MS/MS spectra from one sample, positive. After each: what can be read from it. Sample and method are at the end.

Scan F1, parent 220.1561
Major, > 50 %: m/z 137.083 [C6H9N4+ (C5H9N lost)] 179.093
Moderate, 10–50 %: m/z 69.045 [C3H5N2+] 85.076 [C4H9N2+] 95.060 [C5H7N2+] 97.076 [C5H9N2+] 109.076 [C6H9N2+] 110.071 [C5H8N3+] 112.087 [C5H10N3+] 122.071 [C6H8N3+ (C5H10N2 lost)] 136.087 [C7H10N3+ (C4H8N2 lost)] 138.103 [C7H12N3+ (C4H6N2 lost)] 161.082 [C8H9N4+ (C3H9N lost)] 162.103 [C9H12N3+ (C2H6N2 lost)] 177.114 178.109 [C8H12N5+ (C3H6 lost)] 202.109 220.156 [C11H18N5+ (precursor)]
Result: Ion formula probably C11H18N5+. Eluted at 484 s.

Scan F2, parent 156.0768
Major, > 50 %: m/z 110.071 [C5H8N3+ (CH2O2 lost)]
Moderate, 10–50 %: m/z 114.103
Minor, ≤ 10 %: m/z 58.066 59.061 60.045 69.045 [C3H5N2+ (C3H5NO2 lost)] 72.081 [C4H10N+ (C2N2O2 lost)] 86.060 97.065 97.076 [C5H9N2+ (CHNO2 lost)] 98.097 111.075 111.092 112.087 113.108 114.066 136.931
Result: Tentatively histidine, NC(Cc1c[nH]cn1)C(=O)O (C6H9N3O2, [M+H]+). Eluted at 441 s.
Possible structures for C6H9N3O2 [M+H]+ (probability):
  0.61 histidine, NC(Cc1c[nH]cn1)C(=O)O
  0.39 not listed

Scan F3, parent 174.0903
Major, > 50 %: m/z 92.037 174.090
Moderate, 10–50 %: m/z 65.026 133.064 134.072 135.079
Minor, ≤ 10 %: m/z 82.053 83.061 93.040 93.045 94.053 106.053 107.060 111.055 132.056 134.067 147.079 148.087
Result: Precursor loses HCN to 147.079. Eluted at 485 s.

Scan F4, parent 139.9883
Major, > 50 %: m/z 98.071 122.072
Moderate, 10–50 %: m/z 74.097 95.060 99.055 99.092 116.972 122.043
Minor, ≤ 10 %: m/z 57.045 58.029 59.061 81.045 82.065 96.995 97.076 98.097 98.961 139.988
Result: Unknown. Eluted at 452 s.

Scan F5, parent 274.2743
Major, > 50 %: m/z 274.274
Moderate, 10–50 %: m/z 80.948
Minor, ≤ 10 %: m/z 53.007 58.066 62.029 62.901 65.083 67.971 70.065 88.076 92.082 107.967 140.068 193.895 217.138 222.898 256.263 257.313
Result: The ion is C16H36NO2+. Eluted at 441 s.

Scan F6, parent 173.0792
Major, > 50 %: m/z 92.037 [C5H4N2+•] 133.064 [C7H7N3+•]
Moderate, 10–50 %: m/z 65.026 [C4H3N+•] 100.112 111.055 128.144 132.056 [C7H6N3+ (H4NNa lost)] 147.079 173.082
Minor, ≤ 10 %: m/z 68.037 72.081 87.055 91.029 [C5H3N2+ (C2H7N2Na lost)] 94.053 101.116 106.053 134.072 [C7H8N3+ (H2NNa lost)] 173.079 [C7H10N4Na+ (precursor)]
Result: Ion formula probably C7H10N4Na+. This ion alone may not settle the call. Eluted at 465 s.

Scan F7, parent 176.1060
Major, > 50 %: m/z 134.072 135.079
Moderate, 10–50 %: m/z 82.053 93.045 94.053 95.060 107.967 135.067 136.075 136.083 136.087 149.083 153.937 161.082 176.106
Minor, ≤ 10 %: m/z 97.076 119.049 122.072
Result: Ion formula probably C11H14NO+. The call may need more than this one scan. Eluted at 447 s.

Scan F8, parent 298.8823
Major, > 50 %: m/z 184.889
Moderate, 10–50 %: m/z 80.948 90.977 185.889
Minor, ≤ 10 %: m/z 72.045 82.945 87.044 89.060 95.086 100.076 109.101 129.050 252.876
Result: Likely inorganic or metal-containing ion. Eluted at 442 s.

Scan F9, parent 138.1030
Major, > 50 %: m/z 56.050 [C3H6N+ (C4H6N2 lost)] 98.071 [C4H8N3+ (C3H4 lost)] 111.055 122.072 [C6H8N3+ (CH4 lost)] 138.103 [C7H12N3+ (precursor)]
Moderate, 10–50 %: m/z 55.042 69.045 [C3H5N2+ (C4H7N lost)] 81.045 [C4H5N2+ (C3H7N lost)] 95.060 [C5H7N2+ (C2H5N lost)] 96.056 [C4H6N3+ (C3H6 lost)] 97.040 97.064 97.076 [C5H9N2+ (C2H3N lost)] 121.076 [C7H9N2+ (NH3 lost)]
Minor, ≤ 10 %: m/z 54.034 [C3H4N+ (C4H8N2 lost)] 70.029 83.061 [C4H7N2+ (C3H5N lost)] 110.072 [C5H8N3+ (C2H4 lost)]
Result: The ion is C7H12N3+. Eluted at 495 s.

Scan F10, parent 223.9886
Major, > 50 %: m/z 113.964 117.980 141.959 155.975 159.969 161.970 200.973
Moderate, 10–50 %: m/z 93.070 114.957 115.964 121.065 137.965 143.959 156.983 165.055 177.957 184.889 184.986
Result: Likely inorganic or metal-containing ion. Eluted at 449 s.

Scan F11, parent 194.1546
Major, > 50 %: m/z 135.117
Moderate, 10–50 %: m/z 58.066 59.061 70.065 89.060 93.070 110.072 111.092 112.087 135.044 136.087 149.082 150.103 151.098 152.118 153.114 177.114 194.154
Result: Ion formula probably C12H20NO+. The call may need more than this one scan. Eluted at 511 s.

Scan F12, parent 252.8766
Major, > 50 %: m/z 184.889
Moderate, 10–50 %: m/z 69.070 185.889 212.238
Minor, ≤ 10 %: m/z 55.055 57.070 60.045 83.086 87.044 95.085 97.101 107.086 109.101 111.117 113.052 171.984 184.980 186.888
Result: Unassigned. Eluted at 446 s.

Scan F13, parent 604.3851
Major, > 50 %: m/z 177.128 [C12H17O+ (*Cc1cc(C)c(O)c(C(C)(C)C)c1)] 207.102 [C12H15O3+] 263.164 [C16H23O3+ (*CCOC(=O)CCc1cc(C)c(O)c(C(C)(C)C)c1)]
Moderate, 10–50 %: m/z 87.044 [C4H7O2+] 121.065 [C8H9O+] 163.075 [C10H11O2+] 178.131 264.168
Minor, ≤ 10 %: m/z 58.914 59.922 61.059 91.891 118.019 197.238 208.106 219.139 [C14H19O2+ (*C(=O)CCc1cc(C)c(O)c(C(C)(C)C)c1)] 247.938 551.812
Result: Likely Cc1cc(CCC(=O)OCCOCCOCCOC(=O)CCc2cc(C)c(O)c(C(C)(C)C)c2)cc(C(C)(C)C)c1O (C34H50O8, [M+NH4]+). Class: Benzene and substituted derivatives. Eluted at 458 s.
Possible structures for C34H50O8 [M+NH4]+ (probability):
  0.85 Cc1cc(CCC(=O)OCCOCCOCCOC(=O)CCc2cc(C)c(O)c(C(C)(C)C)c2)cc(C(C)(C)C)c1O
  0.15 not listed

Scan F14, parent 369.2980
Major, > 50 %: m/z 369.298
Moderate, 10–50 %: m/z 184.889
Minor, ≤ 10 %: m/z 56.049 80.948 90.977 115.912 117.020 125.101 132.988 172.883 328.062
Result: Ion formula probably C20H42NaO4+. This ion alone may not settle the call. Eluted at 459 s.

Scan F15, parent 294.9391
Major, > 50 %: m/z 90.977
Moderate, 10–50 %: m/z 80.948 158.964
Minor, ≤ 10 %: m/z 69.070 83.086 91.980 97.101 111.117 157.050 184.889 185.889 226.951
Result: Likely inorganic or metal-containing ion. Eluted at 457 s.

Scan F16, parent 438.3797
Major, > 50 %: m/z 89.060 133.086 239.149 [C10H23O6+]
Moderate, 10–50 %: m/z 90.977
Minor, ≤ 10 %: m/z 65.034 68.956 80.948 104.019 128.973 134.089 147.066 151.097 [C6H15O4+] 177.113 184.890 240.153 253.985 315.041 371.164
Result: Ion C23H52NO6+, likely [M+NH4]+ of C23H48O6; structure open. Class: Organooxygen compounds. Eluted at 455 s.
Possible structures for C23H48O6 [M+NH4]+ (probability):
  0.13 2-[2-[2-[2-(2-tridecoxyethoxy)ethoxy]ethoxy]ethoxy]ethanol, CCCCCCCCCCCCCOCCOCCOCCOCCOCCO
  0.08 CCCCCCCCCCCC(C)OCCOCCOCCOCCOCCO (in silico)
  0.03 CCCCCCCC(CCCCC)OCCOCCOCCOCCOCCO
  0.76 not listed

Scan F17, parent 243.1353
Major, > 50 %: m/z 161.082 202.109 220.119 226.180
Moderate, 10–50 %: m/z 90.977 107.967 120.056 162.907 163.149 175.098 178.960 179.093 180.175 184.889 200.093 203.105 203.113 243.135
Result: The ion is C12H15N6+. This ion alone may not settle the call. Some main peaks are unassigned, so the spectrum may be mixed. Eluted at 469 s.

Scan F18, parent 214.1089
Major, > 50 %: m/z 173.082 [C9H9N4+ (C2H3N lost)] 174.090 [C9H10N4+•]
Moderate, 10–50 %: m/z 70.065 [C4H8N+] 72.081 91.029 [C5H3N2+] 95.086 97.065 100.112 122.072 [C6H8N3+ (C5H4N2 lost)] 132.056 [C7H6N3+ (C4H6N2 lost)] 133.064 [C7H7N3+•] 133.931 149.941 151.941 174.078 [C8H8N5+ (C3H4 lost)] 188.106 [C10H12N4+•] 206.080 214.109 [C11H12N5+ (precursor)]
Result: The ion is C11H12N5+. This scan alone may not settle the call. Eluted at 466 s.

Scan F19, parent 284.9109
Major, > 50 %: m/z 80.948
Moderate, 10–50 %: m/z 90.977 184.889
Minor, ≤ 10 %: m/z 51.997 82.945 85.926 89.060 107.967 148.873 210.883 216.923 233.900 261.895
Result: Likely inorganic or metal-containing ion. Eluted at 442 s.

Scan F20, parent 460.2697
Major, > 50 %: m/z 119.086 [C9H11+]
Moderate, 10–50 %: m/z 120.089 135.081 [C9H11O+]
Minor, ≤ 10 %: m/z 63.076 73.029 [C3H5O2+] 80.948 87.949 91.891 98.953 125.997 133.065 [C9H9O+] 184.890 221.255 281.222 309.236 346.789 370.669
Result: Ion formula probably C26H38NO6+. This scan alone may not settle the call. Eluted at 455 s.

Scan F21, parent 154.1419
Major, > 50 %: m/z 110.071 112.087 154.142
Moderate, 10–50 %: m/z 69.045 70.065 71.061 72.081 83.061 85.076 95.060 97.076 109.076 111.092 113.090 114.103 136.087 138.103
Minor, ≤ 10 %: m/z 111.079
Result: Ion formula probably C9H17N2+. What was isolated is the M+1 isotope of that ion. Eluted at 512 s.

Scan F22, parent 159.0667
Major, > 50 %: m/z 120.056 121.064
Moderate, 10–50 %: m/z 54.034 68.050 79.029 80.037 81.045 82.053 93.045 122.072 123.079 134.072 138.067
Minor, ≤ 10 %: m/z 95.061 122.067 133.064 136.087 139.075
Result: Ranked ion formulas (unconfirmed): C8H7N4+ 0.86. If C8H7N4+: peaks explained: 120.056 C6H6N3+, 93.045 C5H5N2+, 81.045 C4H5N2+, 79.029 C4H3N2+, 54.034 C3H4N+. Eluted at 495 s.

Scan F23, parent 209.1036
Major, > 50 %: m/z 168.077 [C7H10N3O2+ (C2H3N lost)]
Moderate, 10–50 %: m/z 97.076 [C5H9N2+] 122.072 [C6H8N3+ (C3H5NO2 lost)] 150.067 [C7H8N3O+ (C2H5NO lost)] 163.098 [C8H11N4+ (CH2O2 lost)] 164.082 [C8H10N3O+ (CH3NO lost)]
Minor, ≤ 10 %: m/z 59.061 [C2H7N2+] 70.065 [C4H8N+] 110.071 [C5H8N3+ (C4H5NO2 lost)] 111.055 [C5H7N2O+ (C4H6N2O lost)] 111.092 [C6H11N2+ (C3H2N2O2 lost)] 112.087 [C5H10N3+ (C4H3NO2 lost)] 124.087 [C6H10N3+ (C3H3NO2 lost)] 136.088 [C7H10N3+ (C2H3NO2 lost)] 138.103 [C7H12N3+ (C2HNO2 lost)] 139.087 [C7H11N2O+ (C2H2N2O lost)] 150.103 [C8H12N3+ (CHNO2 lost)] 165.114 [C8H13N4+ (CO2 lost)]
Result: Ion formula probably C9H13N4O2+. Eluted at 474 s.

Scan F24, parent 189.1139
Major, > 50 %: m/z 67.029 [C3H3N2+] 107.060 [C6H7N2+ (C4H6N2 lost)] 148.087 [C8H10N3+ (C2H3N lost)] 149.082 [C7H9N4+ (C3H4 lost)]
Moderate, 10–50 %: m/z 66.034 [C4H4N+] 80.050 [C5H6N+] 108.056 [C5H6N3+ (C5H7N lost)] 173.082 [C9H9N4+ (CH4 lost)] 189.114 [C10H13N4+ (precursor)]
Minor, ≤ 10 %: m/z 85.040 106.053 108.064 121.973 122.072 [C6H8N3+ (C4H5N lost)] 124.087 [C6H10N3+ (C4H3N lost)] 147.067 [C7H7N4+ (C3H6 lost)] 147.079 150.091
Result: Ion formula probably C10H13N4+. Eluted at 487 s.

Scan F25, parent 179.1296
Major, > 50 %: m/z 137.083 [C6H9N4+ (C3H6 lost)]
Moderate, 10–50 %: m/z 95.060 [C5H7N2+ (C4H8N2 lost)] 138.103 [C7H12N3+ (C2H3N lost)] 139.098 [C6H11N4+ (C3H4 lost)] 179.130 [C9H15N4+ (precursor)]
Minor, ≤ 10 %: m/z 68.050 [C4H6N+] 96.056 [C4H6N3+ (C5H9N lost)] 97.076 [C5H9N2+ (C4H6N2 lost)] 110.071 [C5H8N3+ (C4H7N lost)] 111.968 112.087 [C5H10N3+ (C4H5N lost)] 116.972 120.056 [C6H6N3+ (C3H9N lost)] 136.088 [C7H10N3+ (C2H5N lost)] 138.067 138.086 139.988 161.083
Result: Ion C9H15N4+, likely [M+H]+ of C9H14N4; structure open. Eluted at 456 s.

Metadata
Mass spectrometer: Q Exactive
Run type: blank
Data set: Nicotine Feeding Response Metabolomics
Repository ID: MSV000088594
